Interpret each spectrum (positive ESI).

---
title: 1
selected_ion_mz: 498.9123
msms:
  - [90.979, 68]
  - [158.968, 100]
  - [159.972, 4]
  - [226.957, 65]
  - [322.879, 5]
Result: Reads as inorganic or metal-containing ion. (p = 0.80). tR 10.1 min.

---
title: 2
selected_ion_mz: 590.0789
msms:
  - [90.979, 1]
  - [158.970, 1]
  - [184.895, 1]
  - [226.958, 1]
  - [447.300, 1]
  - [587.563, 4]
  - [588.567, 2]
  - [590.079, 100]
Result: Reads as inorganic or metal-containing ion. (p = 0.80). tR 10.2 min.

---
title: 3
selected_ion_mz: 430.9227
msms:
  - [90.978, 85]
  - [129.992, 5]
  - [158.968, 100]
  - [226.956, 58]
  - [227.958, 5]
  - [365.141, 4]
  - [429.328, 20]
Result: Reads as inorganic or metal-containing ion. (p = 0.80). tR 10.5 min.

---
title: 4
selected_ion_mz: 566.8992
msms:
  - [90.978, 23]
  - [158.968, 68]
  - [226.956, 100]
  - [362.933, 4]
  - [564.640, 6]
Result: Reads as inorganic or metal-containing ion. (p = 0.80). tR 10.6 min.

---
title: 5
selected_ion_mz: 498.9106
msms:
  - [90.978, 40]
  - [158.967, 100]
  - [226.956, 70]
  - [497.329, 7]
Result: Reads as inorganic or metal-containing ion. (p = 0.80). tR 10.6 min.

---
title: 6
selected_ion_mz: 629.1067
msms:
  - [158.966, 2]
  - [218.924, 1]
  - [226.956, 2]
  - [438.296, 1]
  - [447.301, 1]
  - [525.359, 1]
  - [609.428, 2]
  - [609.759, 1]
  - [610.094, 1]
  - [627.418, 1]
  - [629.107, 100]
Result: Reads as inorganic or metal-containing ion. A better scan would help confirm this. (p = 0.62). tR 10.6 min.

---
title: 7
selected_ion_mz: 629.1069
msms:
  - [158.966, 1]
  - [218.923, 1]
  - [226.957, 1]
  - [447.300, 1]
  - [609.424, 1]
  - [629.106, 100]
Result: Reads as inorganic or metal-containing ion. A better scan would help confirm this. (p = 0.55). tR 10.7 min.

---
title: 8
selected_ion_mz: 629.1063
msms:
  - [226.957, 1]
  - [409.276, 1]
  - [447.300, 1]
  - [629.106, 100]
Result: Reads as inorganic or metal-containing ion. A better scan would help confirm this. (p = 0.58). tR 10.7 min.

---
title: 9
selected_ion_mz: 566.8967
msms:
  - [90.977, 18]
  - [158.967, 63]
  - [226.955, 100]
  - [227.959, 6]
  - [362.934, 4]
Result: Reads as inorganic or metal-containing ion. (p = 0.80). tR 10.8 min.

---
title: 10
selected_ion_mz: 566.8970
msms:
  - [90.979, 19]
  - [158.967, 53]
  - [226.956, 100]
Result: Reads as inorganic or metal-containing ion. (p = 0.80). tR 10.9 min.

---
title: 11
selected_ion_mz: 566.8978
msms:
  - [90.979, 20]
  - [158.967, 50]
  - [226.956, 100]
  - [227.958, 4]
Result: Reads as inorganic or metal-containing ion. (p = 0.80). tR 10.9 min.

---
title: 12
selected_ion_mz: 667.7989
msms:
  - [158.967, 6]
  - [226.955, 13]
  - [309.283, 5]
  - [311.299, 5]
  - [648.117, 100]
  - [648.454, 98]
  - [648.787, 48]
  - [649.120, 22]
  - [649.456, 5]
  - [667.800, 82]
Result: Reads as inorganic or metal-containing ion. A better scan would help confirm this. (p = 0.69). tR 11.1 min.

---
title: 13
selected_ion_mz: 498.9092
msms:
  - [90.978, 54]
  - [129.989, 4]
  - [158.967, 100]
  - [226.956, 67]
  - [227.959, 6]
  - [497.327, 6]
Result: Reads as inorganic or metal-containing ion. (p = 0.80). tR 11.1 min.

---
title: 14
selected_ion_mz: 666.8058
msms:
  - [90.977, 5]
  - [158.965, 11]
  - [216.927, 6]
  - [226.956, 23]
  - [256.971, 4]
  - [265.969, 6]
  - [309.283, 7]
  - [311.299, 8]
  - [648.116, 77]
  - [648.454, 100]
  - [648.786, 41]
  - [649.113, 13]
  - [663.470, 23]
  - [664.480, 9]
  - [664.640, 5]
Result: Reads as inorganic or metal-containing ion. A better scan would help confirm this. (p = 0.54). tR 11.1 min.

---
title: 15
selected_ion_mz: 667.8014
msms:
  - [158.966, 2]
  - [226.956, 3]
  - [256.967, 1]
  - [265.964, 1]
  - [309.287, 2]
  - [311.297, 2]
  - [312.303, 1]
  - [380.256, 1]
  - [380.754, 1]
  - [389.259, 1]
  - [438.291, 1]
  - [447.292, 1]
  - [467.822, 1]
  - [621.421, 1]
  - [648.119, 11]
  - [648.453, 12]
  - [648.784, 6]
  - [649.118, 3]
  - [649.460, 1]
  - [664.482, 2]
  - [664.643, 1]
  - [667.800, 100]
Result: Reads as inorganic or metal-containing ion. A better scan would help confirm this. (p = 0.61). tR 11.2 min.

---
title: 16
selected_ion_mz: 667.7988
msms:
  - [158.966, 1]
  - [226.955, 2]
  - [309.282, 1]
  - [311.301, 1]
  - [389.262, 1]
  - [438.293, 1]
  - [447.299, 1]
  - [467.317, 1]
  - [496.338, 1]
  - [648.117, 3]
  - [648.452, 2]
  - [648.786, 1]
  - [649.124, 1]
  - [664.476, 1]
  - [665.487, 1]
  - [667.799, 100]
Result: Reads as inorganic or metal-containing ion. A better scan would help confirm this. (p = 0.76). tR 11.2 min.

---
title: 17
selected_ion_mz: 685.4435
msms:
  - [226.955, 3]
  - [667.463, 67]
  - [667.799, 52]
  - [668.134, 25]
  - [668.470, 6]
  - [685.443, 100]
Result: Tentative composition C42H63NaO4P+. Another ion of the same compound would help confirm this. Some main peaks are unassigned, so the spectrum may be mixed. tR 11.3 min.

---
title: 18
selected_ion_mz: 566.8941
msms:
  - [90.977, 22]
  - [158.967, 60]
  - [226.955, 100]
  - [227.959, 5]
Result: Reads as inorganic or metal-containing ion. (p = 0.80). tR 11.4 min.

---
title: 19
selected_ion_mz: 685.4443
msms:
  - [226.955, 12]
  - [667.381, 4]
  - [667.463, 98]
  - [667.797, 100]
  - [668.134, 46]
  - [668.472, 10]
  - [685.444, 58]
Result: Tentative composition C42H63NaO4P+. Another ion of the same compound would help confirm this. Some main peaks are unassigned, so the spectrum may be mixed. tR 11.4 min.

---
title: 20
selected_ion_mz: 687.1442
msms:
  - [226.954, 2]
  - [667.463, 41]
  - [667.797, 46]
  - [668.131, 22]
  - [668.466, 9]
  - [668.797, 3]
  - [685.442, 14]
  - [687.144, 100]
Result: Reads as inorganic or metal-containing ion. A better scan would help confirm this. (p = 0.68). tR 11.4 min.

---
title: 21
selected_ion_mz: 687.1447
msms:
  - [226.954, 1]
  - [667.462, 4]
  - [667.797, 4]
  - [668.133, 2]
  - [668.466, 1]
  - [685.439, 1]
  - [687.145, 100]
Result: Reads as inorganic or metal-containing ion. A better scan would help confirm this. (p = 0.72). tR 11.5 min.

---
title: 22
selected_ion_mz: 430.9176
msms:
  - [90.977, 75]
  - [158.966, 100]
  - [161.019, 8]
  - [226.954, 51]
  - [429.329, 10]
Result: Reads as salt cluster ion (C6H6O12Na7+). (p = 0.84). tR 11.6 min.

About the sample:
Sample origin: Homo sapiens
MS platform: impact
Sample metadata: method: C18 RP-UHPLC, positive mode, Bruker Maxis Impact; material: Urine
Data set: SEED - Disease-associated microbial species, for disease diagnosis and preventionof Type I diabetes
